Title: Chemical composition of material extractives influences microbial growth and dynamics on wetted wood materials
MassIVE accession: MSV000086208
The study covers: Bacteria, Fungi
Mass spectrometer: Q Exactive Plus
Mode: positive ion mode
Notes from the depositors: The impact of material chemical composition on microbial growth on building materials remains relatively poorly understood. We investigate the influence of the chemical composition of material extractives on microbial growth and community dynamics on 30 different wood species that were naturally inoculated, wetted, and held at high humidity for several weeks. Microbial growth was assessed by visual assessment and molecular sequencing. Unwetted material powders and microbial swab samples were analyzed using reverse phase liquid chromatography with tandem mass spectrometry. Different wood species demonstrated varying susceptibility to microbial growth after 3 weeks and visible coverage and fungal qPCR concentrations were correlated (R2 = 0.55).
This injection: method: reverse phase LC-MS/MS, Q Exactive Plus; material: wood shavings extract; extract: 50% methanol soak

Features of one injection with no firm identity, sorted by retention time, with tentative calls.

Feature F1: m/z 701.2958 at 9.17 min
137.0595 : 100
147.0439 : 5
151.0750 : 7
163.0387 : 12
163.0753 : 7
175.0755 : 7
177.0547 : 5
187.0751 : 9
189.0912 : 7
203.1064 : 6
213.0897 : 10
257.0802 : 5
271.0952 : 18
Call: Ranked ion formulas (unconfirmed): C40H45O11+, score 0.14.

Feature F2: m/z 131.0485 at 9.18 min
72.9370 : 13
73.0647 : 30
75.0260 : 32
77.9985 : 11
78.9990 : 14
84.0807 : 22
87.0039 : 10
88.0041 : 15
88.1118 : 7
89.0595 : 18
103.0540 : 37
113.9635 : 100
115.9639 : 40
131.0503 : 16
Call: Losses from the precursor: CO to 103.0540. Fragments with one fitting formula: 103.0540 C8H7+, 84.0807 C5H10N+. Commonly read as 84.0807 (lysine or pipecolate immonium), though other structures fit.

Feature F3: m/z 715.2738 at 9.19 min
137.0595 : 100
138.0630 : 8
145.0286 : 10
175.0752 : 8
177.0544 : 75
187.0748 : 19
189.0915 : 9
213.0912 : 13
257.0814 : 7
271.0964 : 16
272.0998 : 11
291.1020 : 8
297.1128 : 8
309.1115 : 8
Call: Assigned ions: 271.0964 C16H15O4+, 187.0748 C12H11O2+, 177.0544 C10H9O3+, 137.0595 C8H9O2+. Ion formula probably C40H43O12+.
Structure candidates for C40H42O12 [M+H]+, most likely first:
COc1cc(C=CC(=O)OCC(Cc2ccc(O)c(OC)c2)C(COC(=O)C=Cc2ccc(O)c(OC)c2)Cc2ccc(O)c(OC)c2)ccc1O 38%
COc1ccc(C=CC(=O)OCC(Cc2ccc(O)c(OC)c2)C(COC(=O)C=Cc2ccc(O)c(OC)c2)Cc2ccc(O)c(OC)c2)cc1O 7%
something else 55%

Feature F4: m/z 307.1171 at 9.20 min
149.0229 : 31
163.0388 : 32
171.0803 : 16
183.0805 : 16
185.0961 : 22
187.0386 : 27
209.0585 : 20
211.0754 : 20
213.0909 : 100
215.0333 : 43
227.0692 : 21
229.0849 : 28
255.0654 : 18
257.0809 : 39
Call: Peaks explained: 257.0809 C15H13O4+, 213.0909 C14H13O2+, 163.0388 C9H7O3+, 149.0229 C8H5O3+. Ion C16H19O6+, likely [M+H]+ of C16H18O6; structure open.

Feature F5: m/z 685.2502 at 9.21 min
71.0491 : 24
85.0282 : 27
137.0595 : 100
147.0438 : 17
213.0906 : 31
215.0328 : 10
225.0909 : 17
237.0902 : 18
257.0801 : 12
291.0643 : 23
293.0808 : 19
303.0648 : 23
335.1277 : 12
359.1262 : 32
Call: Fragments with one fitting formula: 85.0282 C4H5O2+. Ranked ion formulas (unconfirmed): C35H41O14+, score 0.11.

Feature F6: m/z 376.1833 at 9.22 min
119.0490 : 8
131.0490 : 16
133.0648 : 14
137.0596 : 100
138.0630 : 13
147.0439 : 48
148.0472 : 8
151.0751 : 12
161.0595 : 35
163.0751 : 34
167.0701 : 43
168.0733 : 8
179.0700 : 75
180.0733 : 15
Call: The ion is C21H27O6+. What was isolated is the M+1 isotope of that ion.

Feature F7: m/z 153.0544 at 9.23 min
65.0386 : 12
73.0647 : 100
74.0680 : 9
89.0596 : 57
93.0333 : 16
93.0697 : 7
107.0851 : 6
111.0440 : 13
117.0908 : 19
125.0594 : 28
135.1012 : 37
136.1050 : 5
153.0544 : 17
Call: Losses from the precursor: CO to 125.0594, C2H2O to 111.0440, C2H4O2 to 93.0333. Peaks explained: 125.0594 C7H9O2+, 111.0440 C6H7O2+, 93.0333 C6H5O+, 65.0386 C5H5+. The ion is C8H9O3+.

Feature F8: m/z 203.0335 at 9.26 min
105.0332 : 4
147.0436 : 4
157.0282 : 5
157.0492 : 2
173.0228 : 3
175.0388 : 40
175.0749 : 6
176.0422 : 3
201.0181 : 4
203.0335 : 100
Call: Losses from the precursor: CO to 175.0388, CH2O2 to 157.0282. Fragment formulas: 175.0388 C10H7O3+, 147.0436 C9H7O2+, 105.0332 C7H5O+. Ion C11H7O4+, likely [M+H]+ of C11H6O4; structure open.
Structure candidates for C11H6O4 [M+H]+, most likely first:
4-hydroxy-5,8-dioxonaphthalene-1-carbaldehyde, O=Cc1ccc(O)c2c1C(=O)C=CC2=O 14%
Xanthotoxol, O=c1ccc2cc3ccoc3c(O)c2o1 10%
4-hydroxyfuro[2,3-f][1]benzofuran-8-carbaldehyde, O=Cc1c2ccoc2c(O)c2ccoc12 3%
something else 73%

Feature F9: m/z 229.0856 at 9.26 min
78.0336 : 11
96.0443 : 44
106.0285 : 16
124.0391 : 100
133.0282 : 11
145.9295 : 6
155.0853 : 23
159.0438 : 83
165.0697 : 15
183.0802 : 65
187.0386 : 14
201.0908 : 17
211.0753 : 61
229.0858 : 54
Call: Losses from the precursor: H2O to 211.0753, CO to 201.0908, CH2O2 to 183.0802, C2H2O3 to 155.0853. Main product ions: 211.0753 C14H11O2+, 201.0908 C13H13O2+, 183.0802 C13H11O+, 165.0697 C13H9+, 159.0438 C10H7O2+, 155.0853 C12H11+. The ion is C14H13O3+.
Structure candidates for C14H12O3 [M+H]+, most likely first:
2-methyl-3,4-dihydro-2H-benzo[h]chromene-5,6-dione, CC1CCC2=C(O1)c1ccccc1C(=O)C2=O 9%
3-methyl-3,4-dihydro-2H-benzo[h]chromene-5,6-dione, CC1COC2=C(C1)C(=O)C(=O)c1ccccc12 8%
2,2-dimethyl-3H-benzo[f][1]benzofuran-4,9-dione, CC1(C)CC2=C(O1)C(=O)c1ccccc1C2=O 5%
2,2-dimethyl-3H-benzo[g][1]benzofuran-4,5-dione, CC1(C)CC2=C(O1)c1ccccc1C(=O)C2=O 4%
something else 74%

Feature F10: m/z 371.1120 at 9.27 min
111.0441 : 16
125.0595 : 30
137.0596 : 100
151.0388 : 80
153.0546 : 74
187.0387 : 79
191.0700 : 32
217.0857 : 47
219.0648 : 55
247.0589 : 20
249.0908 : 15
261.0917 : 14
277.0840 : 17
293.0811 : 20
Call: Assigned ions: 151.0388 C8H7O3+, 137.0596 C8H9O2+. Ion formula probably C20H19O7+.

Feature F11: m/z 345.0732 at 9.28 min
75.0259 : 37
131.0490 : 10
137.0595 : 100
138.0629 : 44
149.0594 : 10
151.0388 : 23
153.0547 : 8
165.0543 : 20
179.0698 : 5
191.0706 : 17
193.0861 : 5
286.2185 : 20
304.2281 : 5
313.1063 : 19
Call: Ion C16H18KO6+, likely [M+K]+ of C16H18O6; structure open. Another ion of the same compound would help confirm this.

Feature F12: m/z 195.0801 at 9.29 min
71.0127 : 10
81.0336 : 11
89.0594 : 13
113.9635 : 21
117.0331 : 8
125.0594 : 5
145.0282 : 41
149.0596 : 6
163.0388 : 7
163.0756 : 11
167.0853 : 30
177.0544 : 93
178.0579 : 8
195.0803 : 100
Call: Losses from the precursor: CO to 167.0853. Assigned ions: 167.0853 C13H11+, 81.0336 C5H5O+. Ion C14H11O+, likely [M+H]+ of C14H10O; structure open. Some main peaks are unassigned, so the spectrum may be mixed.

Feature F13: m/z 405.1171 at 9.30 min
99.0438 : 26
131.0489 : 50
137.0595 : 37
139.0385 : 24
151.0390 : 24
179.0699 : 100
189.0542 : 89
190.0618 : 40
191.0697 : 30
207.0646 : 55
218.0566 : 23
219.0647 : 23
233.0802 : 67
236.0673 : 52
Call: Fragments: 233.0802 C13H13O4+, 207.0646 C11H11O4+, 189.0542 C11H9O3+, 179.0699 C10H11O3+, 137.0595 C8H9O2+, 131.0489 C9H7O+. Ion formula probably C20H21O9+.

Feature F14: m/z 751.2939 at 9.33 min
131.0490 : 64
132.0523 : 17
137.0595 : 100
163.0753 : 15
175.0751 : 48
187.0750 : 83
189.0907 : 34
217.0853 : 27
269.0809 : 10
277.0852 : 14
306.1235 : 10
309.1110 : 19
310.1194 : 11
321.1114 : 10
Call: Fragments: 217.0853 C13H13O3+, 189.0907 C12H13O2+, 187.0750 C12H11O2+, 175.0751 C11H11O2+, 137.0595 C8H9O2+, 131.0490 C9H7O+. Ion formula probably C40H47O14+.

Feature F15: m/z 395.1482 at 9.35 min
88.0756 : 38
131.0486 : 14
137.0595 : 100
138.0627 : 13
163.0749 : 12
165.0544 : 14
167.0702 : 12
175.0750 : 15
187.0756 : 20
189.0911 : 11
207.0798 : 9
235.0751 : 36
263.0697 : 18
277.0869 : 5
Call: Fragments with one fitting formula: 88.0756 C4H10NO+. Ranked ion formulas (unconfirmed): C15H27N2O8S+, score 0.11.
